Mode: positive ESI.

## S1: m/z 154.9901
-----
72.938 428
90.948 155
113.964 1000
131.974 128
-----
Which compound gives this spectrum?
Reads as inorganic or metal-containing ion. Confidence 0.80. Retention 807 s.

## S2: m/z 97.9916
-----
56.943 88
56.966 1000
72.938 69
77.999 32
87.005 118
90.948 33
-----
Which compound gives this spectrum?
Reads as inorganic or metal-containing ion. Confidence 0.80. Retention 808 s.

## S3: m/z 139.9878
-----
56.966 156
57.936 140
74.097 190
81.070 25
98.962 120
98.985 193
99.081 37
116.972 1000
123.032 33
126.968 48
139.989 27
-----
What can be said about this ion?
Reads as inorganic or metal-containing ion. Confidence 0.80. Retention 809 s.

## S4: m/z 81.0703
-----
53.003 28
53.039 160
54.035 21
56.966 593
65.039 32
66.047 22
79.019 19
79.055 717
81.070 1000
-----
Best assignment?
Losses from the precursor: C2H4 to 53.039. By mass alone: 79.055 C6H7+. No formula scored well. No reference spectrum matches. Retention 811 s.

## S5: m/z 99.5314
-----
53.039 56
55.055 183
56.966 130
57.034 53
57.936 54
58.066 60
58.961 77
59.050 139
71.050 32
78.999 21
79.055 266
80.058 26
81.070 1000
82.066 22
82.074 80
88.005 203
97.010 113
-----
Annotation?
No formula scored well. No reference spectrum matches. Retention 811 s.

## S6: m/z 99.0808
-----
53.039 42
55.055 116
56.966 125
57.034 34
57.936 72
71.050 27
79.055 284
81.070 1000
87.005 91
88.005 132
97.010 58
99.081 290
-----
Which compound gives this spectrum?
Likely formula C6H10O ([M+H]+, ion C6H11O+). Confidence 0.79. Retention 813 s.
Structure candidates for C6H10O [M+H]+, most likely first: 0.10 Cyclohexanone, O=C1CCCCC1; 0.90 other
Annotated peaks: 53.039 C4H5+ loss of C2H6O; 55.055 C4H7+ loss of C2H4O; 81.070 C6H9+ loss of H2O; 99.081 C6H11O+ (precursor)

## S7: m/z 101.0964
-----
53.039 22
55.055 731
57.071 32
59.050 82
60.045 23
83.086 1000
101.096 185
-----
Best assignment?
Likely formula C6H12O ([M+H]+, ion C6H13O+). Confidence 0.74. Retention 817 s.
Annotated peaks: 55.055 C4H7+ loss of C2H6O; 59.050 C3H7O+ loss of C3H6; 83.086 C6H11+ loss of H2O; 101.096 C6H13O+ (precursor)

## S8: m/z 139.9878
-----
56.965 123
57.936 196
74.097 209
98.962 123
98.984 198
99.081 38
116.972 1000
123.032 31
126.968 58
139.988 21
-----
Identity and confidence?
Reads as inorganic or metal-containing ion. Confidence 0.80. Retention 820 s.

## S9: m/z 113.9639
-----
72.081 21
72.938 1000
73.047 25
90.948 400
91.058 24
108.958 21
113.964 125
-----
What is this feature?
Likely iron adduct ion: FeC2H4NO+. Confidence 0.97. Retention 820 s.

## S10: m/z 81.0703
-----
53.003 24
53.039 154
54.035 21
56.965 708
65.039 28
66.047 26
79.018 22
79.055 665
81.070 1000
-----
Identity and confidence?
Losses from the precursor: C2H4 to 53.039. By mass alone: 79.055 C6H7+. No formula scored well. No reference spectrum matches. Retention 822 s.

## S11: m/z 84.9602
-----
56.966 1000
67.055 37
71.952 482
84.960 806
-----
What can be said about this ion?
Reads as inorganic or metal-containing ion. Confidence 0.80. Retention 822 s.

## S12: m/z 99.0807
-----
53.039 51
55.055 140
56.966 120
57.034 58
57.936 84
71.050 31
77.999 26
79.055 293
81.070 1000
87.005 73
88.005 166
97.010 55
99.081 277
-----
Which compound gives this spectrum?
Likely formula C6H10O ([M+H]+, ion C6H11O+). Confidence 0.79. Retention 823 s.
Structure candidates for C6H10O [M+H]+, most likely first: 0.10 Cyclohexanone, O=C1CCCCC1; 0.90 other
Annotated peaks: 53.039 C4H5+ loss of C2H6O; 55.055 C4H7+ loss of C2H4O; 57.034 C3H5O+ loss of C3H6; 81.070 C6H9+ loss of H2O; 99.081 C6H11O+ (precursor)

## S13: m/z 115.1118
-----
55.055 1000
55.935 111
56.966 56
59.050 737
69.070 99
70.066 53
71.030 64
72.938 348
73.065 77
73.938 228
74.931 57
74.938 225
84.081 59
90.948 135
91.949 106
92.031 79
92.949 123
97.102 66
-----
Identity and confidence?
Likely formula C7H14O ([M+H]+, ion C7H15O+). Confidence 0.85. Retention 823 s.
Structure candidates for C7H14O [M+H]+, most likely first: 0.20 5-Methyl-2-hexanone, CC(=O)CCC(C)C; 0.09 Heptanal, CCCCCCC=O; 0.06 4-methyl-2-hexanone, CCC(C)CC(C)=O; 0.05 3-Heptanone, CCCCC(=O)CC; 0.03 5-Methylhexan-3-one, CCC(=O)CC(C)C; 0.57 other
Annotated peaks: 55.055 C4H7+ loss of C3H8O; 59.050 C3H7O+ loss of C4H8; 69.070 C5H9+ loss of C2H6O; 73.065 C4H9O+ loss of C3H6; 97.102 C7H13+ loss of H2O

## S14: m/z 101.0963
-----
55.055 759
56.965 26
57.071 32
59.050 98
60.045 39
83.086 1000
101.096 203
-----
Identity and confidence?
Likely formula C6H12O ([M+H]+, ion C6H13O+). Confidence 0.89. Retention 828 s.
Structure candidates for C6H12O [M+H]+, most likely first: 0.12 Ethyl isopropyl ketone, CCC(=O)C(C)C; 0.03 Methyl isobutyl ketone, CC(=O)CC(C)C; 0.85 other
Annotated peaks: 55.055 C4H7+ loss of C2H6O; 59.050 C3H7O+ loss of C3H6; 83.086 C6H11+ loss of H2O; 101.096 C6H13O+ (precursor)

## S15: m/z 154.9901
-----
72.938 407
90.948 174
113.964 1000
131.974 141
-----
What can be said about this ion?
Reads as inorganic or metal-containing ion. Confidence 0.80. Retention 828 s.

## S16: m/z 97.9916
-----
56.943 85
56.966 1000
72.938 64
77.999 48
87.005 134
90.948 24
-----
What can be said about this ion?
Reads as inorganic or metal-containing ion. A better scan would help confirm this. Confidence 0.60. Retention 829 s.

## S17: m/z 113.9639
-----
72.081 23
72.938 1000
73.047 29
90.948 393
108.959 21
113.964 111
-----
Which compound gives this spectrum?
Likely iron adduct ion: FeC2H4NO+. Confidence 0.97. Retention 831 s.

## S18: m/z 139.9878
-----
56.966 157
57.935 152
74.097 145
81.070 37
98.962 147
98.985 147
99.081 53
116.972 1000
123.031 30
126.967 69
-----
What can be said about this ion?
Reads as inorganic or metal-containing ion. Confidence 0.80. Retention 831 s.

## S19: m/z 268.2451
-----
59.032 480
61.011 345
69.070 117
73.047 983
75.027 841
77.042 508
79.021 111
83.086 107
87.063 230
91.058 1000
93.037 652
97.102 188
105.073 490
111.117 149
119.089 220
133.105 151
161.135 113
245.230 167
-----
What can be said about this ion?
No formula scored well. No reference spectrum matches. Retention 831 s.

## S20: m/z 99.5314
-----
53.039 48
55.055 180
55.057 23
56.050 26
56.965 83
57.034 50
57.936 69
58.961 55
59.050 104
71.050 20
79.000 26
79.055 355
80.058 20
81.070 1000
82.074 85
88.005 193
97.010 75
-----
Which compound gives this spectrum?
No formula scored well. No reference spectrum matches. Retention 833 s.

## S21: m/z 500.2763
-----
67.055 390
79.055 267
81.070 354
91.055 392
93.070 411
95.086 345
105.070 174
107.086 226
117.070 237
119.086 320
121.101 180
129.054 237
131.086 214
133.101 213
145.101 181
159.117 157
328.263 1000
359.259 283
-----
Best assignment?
Ion formula C25H43NO7P+; adduct and structure open. Class: Glycerophospholipids. Confidence 0.99. Retention 833 s.
Annotated peaks: 67.055 C5H7+; 79.055 C6H7+; 81.070 C6H9+; 91.055 C7H7+; 93.070 C7H9+; 95.086 C7H11+; 105.070 C8H9+; 107.086 C8H11+; 117.070 C9H9+; 119.086 C9H11+; 121.101 C9H13+; 129.054 C6H9O3+; 131.086 C10H11+; 133.101 C10H13+; 145.101 C11H13+; 159.117 C12H15+; 359.259 C23H35O3+

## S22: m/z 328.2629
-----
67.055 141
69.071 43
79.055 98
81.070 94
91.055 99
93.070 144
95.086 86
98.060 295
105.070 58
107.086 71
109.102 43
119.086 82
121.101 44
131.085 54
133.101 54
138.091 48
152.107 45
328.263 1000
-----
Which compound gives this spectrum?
Likely formula C22H33NO ([M+H]+, ion C22H34NO+). Confidence 0.78. Retention 834 s.
Structure candidates for C22H33NO [M+H]+, most likely first: 0.14 CCC=CCC=CCC=CCC=CCC=CCCCC1=NCCO1 (in silico); 0.86 other
Annotated peaks: 67.055 C5H7+; 69.071 C5H9+; 79.055 C6H7+; 81.070 C6H9+; 91.055 C7H7+; 93.070 C7H9+; 95.086 C7H11+; 98.060 C5H8NO+; 105.070 C8H9+; 107.086 C8H11+; 109.102 C8H13+; 119.086 C9H11+; 121.101 C9H13+; 131.085 C10H11+; 133.101 C10H13+; 138.091 C8H12NO+; 152.107 C9H14NO+; 328.263 C22H34NO+ (precursor)

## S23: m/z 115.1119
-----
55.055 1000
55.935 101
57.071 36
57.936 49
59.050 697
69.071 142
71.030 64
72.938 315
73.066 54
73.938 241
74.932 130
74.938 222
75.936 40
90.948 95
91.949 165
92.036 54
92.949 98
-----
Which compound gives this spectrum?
Likely formula C7H14O ([M+H]+, ion C7H15O+). Confidence 0.85. Retention 835 s.
Structure candidates for C7H14O [M+H]+, most likely first: 0.20 5-Methyl-2-hexanone, CC(=O)CCC(C)C; 0.09 Heptanal, CCCCCCC=O; 0.06 4-methyl-2-hexanone, CCC(C)CC(C)=O; 0.05 3-Heptanone, CCCCC(=O)CC; 0.03 5-Methylhexan-3-one, CCC(=O)CC(C)C; 0.57 other
Annotated peaks: 55.055 C4H7+ loss of C3H8O; 59.050 C3H7O+ loss of C4H8; 69.071 C5H9+ loss of C2H6O; 73.066 C4H9O+ loss of C3H6

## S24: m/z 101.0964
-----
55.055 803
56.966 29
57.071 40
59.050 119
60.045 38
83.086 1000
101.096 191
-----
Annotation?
Likely formula C6H12O ([M+H]+, ion C6H13O+). Confidence 0.89. Retention 838 s.
Structure candidates for C6H12O [M+H]+, most likely first: 0.12 Ethyl isopropyl ketone, CCC(=O)C(C)C; 0.03 Methyl isobutyl ketone, CC(=O)CC(C)C; 0.85 other
Annotated peaks: 55.055 C4H7+ loss of C2H6O; 57.071 C4H9+ loss of C2H4O; 59.050 C3H7O+ loss of C3H6; 83.086 C6H11+ loss of H2O; 101.096 C6H13O+ (precursor)

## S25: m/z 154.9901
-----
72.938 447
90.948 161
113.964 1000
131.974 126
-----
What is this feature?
Reads as inorganic or metal-containing ion. Confidence 0.80. Retention 839 s.

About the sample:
Species: Caenorhabditis elegans
Instrument: Q Exactive HF
Method: MS2 acquisition: top5
Material: spent medium (exo-metabolome)
Genotype: wild type (N2)
Data set: Modular metabolite assembly in C. elegans depends on carboxylesterases and formation of lysosome-related organelles
Accession: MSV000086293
